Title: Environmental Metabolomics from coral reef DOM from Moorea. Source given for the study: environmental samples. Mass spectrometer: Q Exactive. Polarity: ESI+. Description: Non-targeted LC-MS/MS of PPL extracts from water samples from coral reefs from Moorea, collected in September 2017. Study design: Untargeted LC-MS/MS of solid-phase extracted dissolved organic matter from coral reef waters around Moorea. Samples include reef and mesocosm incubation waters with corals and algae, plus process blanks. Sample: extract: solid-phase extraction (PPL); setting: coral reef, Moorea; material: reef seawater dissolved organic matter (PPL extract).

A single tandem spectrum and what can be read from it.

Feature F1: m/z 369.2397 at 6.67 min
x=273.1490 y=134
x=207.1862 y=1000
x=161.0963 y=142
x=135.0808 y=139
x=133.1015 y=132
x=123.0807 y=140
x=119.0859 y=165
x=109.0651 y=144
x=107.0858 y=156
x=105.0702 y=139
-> Precursor loses C6H10O5 to 207.1862. Fragments with one fitting formula: 135.0808 C9H11O+, 133.1015 C10H13+, 123.0807 C8H11O+, 119.0859 C9H11+, 109.0651 C7H9O+, 107.0858 C8H11+, 105.0702 C8H9+. Formula candidates: C19H33N2O5+ (score 0.18, explains 82%).
